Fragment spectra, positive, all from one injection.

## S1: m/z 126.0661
+++ (over 30%) | 126.066 [precursor]
++ (10 to 30%) | 84.045 [C4H6NO+ (loss of CH2N2)]
+ (up to 10%) | 59.061 [C2H7N2+ (loss of C3HNO)], 84.960, 85.029, 85.040 [C3H5N2O+ (loss of C2H3N)], 85.048, 102.956, 102.970, 107.060, 120.981
Interpretation: C5H8N3O+; most likely C5H7N3O as [M+H]+. No structure assigned. A better scan would help confirm this. Confidence 0.90. It comes off at 7.0 min.
Chance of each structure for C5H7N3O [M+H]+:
2-amino-4-hydroxy-6-methylpyrimidine, Cc1cc(O)nc(N)n1, p=0.43
not listed, p=0.57

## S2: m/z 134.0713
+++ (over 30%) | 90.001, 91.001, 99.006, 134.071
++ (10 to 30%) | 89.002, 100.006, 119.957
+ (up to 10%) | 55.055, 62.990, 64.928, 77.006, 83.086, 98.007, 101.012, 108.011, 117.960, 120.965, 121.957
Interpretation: Best ion formula, uncertain: C6H13OS+. What was isolated is the M+1 isotope of that ion. It comes off at 7.0 min.

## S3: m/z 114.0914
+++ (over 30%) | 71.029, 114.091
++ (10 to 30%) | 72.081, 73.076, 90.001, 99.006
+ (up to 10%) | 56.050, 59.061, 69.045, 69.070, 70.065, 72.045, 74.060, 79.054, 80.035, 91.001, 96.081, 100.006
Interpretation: Ion formula C6H12NO+; adduct and structure open. It comes off at 7.1 min.

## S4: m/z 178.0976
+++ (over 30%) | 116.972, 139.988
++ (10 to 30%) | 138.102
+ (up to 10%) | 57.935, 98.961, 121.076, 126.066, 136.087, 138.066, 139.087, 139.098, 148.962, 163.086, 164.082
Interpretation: Best ion formula, uncertain: C9H12N3O+. A better scan would help confirm this. Much of the strong signal is not assigned to this ion. It comes off at 7.0 min.

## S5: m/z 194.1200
+++ (over 30%) | 135.044 [C8H7O2+ (loss of C3H9N)], 194.117 [precursor]
++ (10 to 30%) | 58.066 [C3H8N+], 89.060, 135.092, 136.087, 152.082 [C9H12O2+•]
+ (up to 10%) | 124.087, 126.067, 130.017, 135.055, 135.117 [C10H15+ (loss of CHNO2)], 150.067, 151.086, 152.119, 153.103, 176.083 [C11H12O2+•], 178.098
Interpretation: C11H16NO2+; most likely C11H15NO2 as [M+H]+. No structure assigned. Confidence 0.85. It comes off at 7.0 min.

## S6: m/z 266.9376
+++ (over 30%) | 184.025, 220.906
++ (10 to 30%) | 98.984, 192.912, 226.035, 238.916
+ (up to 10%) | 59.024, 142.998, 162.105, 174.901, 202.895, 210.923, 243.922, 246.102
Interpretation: Likely inorganic or metal-containing ion. Confidence 0.80. It comes off at 7.1 min.

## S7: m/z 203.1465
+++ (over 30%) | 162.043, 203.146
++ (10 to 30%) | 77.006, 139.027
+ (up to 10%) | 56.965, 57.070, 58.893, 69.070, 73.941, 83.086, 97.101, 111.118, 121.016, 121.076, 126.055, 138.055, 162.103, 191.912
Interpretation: Best ion formula, uncertain: C11H23OS+. Much of the strong signal is not assigned to this ion. It comes off at 7.0 min.

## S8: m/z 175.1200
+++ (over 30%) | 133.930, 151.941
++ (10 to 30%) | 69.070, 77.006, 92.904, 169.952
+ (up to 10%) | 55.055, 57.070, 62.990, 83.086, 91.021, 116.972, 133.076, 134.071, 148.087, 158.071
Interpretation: Best ion formula, uncertain: C9H16N2Na+. This ion alone may not settle the call. Much of the strong signal is not assigned to this ion. It comes off at 7.1 min.

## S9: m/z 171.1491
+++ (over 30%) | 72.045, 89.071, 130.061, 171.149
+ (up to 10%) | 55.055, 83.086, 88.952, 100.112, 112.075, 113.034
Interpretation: C9H19N2O+; most likely C9H18N2O as [M+H]+. No structure assigned. It comes off at 7.0 min.

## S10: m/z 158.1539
+++ (over 30%) | 158.154 [precursor]
++ (10 to 30%) | 99.080 [C6H11O+ (loss of C3H9N)], 100.076 [C5H10NO+ (loss of C4H10)], 102.092 [C5H12NO+ (loss of C4H8)]
+ (up to 10%) | 57.070 [C4H9+], 59.061, 60.045 [C2H6NO+ (loss of C7H14)], 71.060, 90.977, 98.060, 98.096 [C6H12N+ (loss of C3H8O)], 99.055, 102.098, 115.087, 116.082, 117.959, 135.981, 149.969
Interpretation: C9H20NO+; most likely C9H19NO as [M+H]+. No structure assigned. Confidence 0.72. It comes off at 7.1 min.

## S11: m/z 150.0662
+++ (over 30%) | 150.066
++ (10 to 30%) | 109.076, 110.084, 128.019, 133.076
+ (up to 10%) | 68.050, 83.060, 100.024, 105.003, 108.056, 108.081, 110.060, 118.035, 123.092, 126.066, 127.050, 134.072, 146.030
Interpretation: Ion formula C7H8N3O+; adduct and structure open. A better scan would help confirm this. It comes off at 7.1 min.

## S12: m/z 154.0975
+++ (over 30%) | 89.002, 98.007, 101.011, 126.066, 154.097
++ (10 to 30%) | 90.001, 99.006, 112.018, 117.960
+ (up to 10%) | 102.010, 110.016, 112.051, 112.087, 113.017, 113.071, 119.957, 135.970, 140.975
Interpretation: C7H12N3O+; most likely C7H11N3O as [M+H]+. No structure assigned. It comes off at 7.0 min.

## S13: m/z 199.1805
+++ (over 30%) | 74.097 [C4H12N+], 100.076 [C5H10NO+ (loss of C6H13N)], 199.180 [precursor]
+ (up to 10%) | 72.045 [C3H6NO+], 72.974, 98.060 [C5H8NO+], 118.967, 139.086, 143.080, 154.011, 158.154 [C9H20NO+ (loss of C2H3N)], 175.984
Interpretation: C11H23N2O+; most likely C11H22N2O as [M+H]+. No structure assigned. Confidence 0.83. It comes off at 7.0 min.
Chance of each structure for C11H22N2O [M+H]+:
3-cyclohexyl-1,1-diethylurea, CCN(CC)C(=O)NC1CCCCC1, p=0.36
not listed, p=0.64

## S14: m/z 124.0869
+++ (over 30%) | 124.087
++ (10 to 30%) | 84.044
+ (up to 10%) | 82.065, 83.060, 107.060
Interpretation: Ion formula C6H10N3+; adduct and structure open. It comes off at 7.0 min.

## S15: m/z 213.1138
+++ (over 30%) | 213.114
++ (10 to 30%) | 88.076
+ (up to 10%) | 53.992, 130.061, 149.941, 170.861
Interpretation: Likely inorganic or metal-containing ion. A better scan would help confirm this. Confidence 0.70. It comes off at 7.0 min.

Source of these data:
Instrument: Q Exactive
Run type: blank
Method: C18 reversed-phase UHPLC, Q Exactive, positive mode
Data set: EMP 500 Metabolomics
Keywords: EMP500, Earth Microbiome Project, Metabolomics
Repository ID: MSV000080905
